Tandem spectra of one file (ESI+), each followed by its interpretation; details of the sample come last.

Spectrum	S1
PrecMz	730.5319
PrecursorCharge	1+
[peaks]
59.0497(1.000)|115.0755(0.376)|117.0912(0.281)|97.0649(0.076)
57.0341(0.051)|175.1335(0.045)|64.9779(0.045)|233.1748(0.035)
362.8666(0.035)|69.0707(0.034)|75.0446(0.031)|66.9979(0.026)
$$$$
Tentative composition C36H76NO13+. It comes off at 306 s.
Candidates for C36H72O13 [M+NH4]+, with the chance of each: CC(O)COC(C)COC(C)COC(C)COC(C)COC(C)COC(C)COC(C)COC(C)COC(C)COC(C)COCC1CO1 (in silico) (0.12) | other (0.88)
Fragment ions: 57.0341: C3H5O+ | 59.0497: C3H7O+ | 97.0649: C6H9O+ | 115.0755: C6H11O2+ | 117.0912: C6H13O2+ | 175.1335: C9H19O3+

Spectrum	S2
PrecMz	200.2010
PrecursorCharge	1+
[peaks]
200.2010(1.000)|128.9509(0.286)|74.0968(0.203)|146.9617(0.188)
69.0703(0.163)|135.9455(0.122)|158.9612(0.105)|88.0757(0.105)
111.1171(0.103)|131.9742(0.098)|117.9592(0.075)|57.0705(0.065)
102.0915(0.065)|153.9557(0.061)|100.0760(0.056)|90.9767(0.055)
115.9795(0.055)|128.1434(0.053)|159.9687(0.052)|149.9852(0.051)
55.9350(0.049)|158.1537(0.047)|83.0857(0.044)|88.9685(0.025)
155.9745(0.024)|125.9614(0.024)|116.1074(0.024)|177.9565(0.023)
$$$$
Likely formula C12H25NO ([M+H]+, ion C12H26NO+). It comes off at 304 s.

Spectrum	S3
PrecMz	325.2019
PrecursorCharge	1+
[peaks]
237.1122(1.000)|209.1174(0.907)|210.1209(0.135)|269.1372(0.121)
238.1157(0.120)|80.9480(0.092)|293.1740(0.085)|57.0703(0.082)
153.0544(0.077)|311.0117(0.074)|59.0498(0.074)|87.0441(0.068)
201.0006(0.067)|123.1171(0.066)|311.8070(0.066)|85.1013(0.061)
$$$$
Likely formula C18H28O5 ([M+H]+, ion C18H29O5+). This scan alone may not settle the call. It comes off at 306 s.
Fragment ions: 57.0703: C4H9+ | 59.0498: C3H7O+ | 85.1013: C6H13+ | 87.0441: C4H7O2+ | 123.1171: C9H15+ | 153.0544: C8H9O3+ | 209.1174: C12H17O3+ | 237.1122: C13H17O4+ | 269.1372: C14H21O5+ | 293.1740: C17H25O4+

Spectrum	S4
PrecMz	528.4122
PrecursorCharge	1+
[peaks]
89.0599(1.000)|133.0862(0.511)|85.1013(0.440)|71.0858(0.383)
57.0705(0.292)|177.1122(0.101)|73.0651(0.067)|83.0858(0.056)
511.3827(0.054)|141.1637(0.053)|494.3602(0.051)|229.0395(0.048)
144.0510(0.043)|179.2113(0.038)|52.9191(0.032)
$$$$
[M+NH4]+ of C26H54O9; probably CCCCCCCCCCOCCOCCOCCOCCOCCOCCOCCOCCO or a near isomer. Likely class: Organooxygen compounds. It comes off at 306 s.
Candidates for C26H54O9 [M+NH4]+, with the chance of each: CCCCCCCCCCOCCOCCOCCOCCOCCOCCOCCOCCO (0.70) | other (0.30)
Fragment ions: 57.0705: C4H9+ | 71.0858: C5H11+ | 73.0651: C4H9O+ | 83.0858: C6H11+ | 85.1013: C6H13+ | 89.0599: C4H9O2+ | 133.0862: C6H13O3+ | 141.1637: C10H21+ | 177.1122: C8H17O4+ | 511.3827: C26H55O9+

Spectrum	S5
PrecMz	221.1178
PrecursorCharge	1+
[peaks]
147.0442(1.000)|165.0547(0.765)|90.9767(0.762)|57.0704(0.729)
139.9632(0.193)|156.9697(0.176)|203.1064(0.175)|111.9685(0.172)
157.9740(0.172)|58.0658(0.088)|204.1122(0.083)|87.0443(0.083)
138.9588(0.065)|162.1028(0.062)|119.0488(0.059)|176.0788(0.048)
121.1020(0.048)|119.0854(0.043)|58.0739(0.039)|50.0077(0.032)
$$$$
Likely formula C13H16O3 ([M+H]+, ion C13H17O3+). Likely class: Cinnamic acids and derivatives. It comes off at 304 s.
Candidates for C13H16O3 [M+H]+, with the chance of each: 3-(4-butoxyphenyl)prop-2-enoic acid, CCCCOc1ccc(C=CC(=O)O)cc1 (0.09) | 3-[4-(2-methylpropoxy)phenyl]prop-2-enoic acid, CC(C)COc1ccc(C=CC(=O)O)cc1 (0.07) | 3-(3-tert-butyl-4-hydroxyphenyl)prop-2-enoic acid, CC(C)(C)c1cc(C=CC(=O)O)ccc1O (0.03) | other (0.81)
Fragment ions: 57.0704: C4H9+ | 87.0443: C4H7O2+ | 119.0488: C8H7O+ | 119.0854: C9H11+ | 121.1020: C9H13+ | 147.0442: C9H7O2+ | 165.0547: C9H9O3+ | 203.1064: C13H15O2+

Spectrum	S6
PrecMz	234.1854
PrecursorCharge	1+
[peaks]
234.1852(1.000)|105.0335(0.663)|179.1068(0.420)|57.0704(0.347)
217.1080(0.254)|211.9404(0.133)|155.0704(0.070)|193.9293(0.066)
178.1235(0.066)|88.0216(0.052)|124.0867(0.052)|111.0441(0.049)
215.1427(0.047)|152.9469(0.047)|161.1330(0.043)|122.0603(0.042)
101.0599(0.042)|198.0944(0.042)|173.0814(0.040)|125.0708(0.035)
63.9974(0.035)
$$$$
Tentative composition C15H24NO+. It comes off at 305 s.
Fragment ions: 57.0704: C4H9+ | 105.0335: C7H5O+ | 122.0603: C7H8NO+ | 161.1330: C12H17+ | 178.1235: C11H16NO+ | 234.1852: C15H24NO+ (precursor)

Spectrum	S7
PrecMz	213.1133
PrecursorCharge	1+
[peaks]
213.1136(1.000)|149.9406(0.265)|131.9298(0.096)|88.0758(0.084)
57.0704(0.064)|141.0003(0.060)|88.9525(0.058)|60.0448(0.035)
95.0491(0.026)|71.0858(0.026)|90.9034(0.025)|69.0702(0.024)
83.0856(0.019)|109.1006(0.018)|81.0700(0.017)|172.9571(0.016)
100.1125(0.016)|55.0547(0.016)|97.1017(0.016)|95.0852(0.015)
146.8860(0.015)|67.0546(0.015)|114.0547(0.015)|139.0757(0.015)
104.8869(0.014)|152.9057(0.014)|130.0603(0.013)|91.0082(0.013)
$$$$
Ion formula C11H17O4+; adduct and structure open. Possibly formed in the source. It comes off at 305 s.

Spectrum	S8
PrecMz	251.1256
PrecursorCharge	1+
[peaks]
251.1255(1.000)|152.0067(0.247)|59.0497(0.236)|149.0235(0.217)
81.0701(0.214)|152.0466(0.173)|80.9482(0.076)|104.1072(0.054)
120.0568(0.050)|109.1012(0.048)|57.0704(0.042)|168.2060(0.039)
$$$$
Ion formula C12H20NaO4+; adduct and structure open. Another ion of the same compound would help confirm this. It comes off at 306 s.

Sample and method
Acquired on: Q Exactive
Material: water
Run type: medium control
Dataset: ONR RatStudy
Tags: Sleep Deprivation
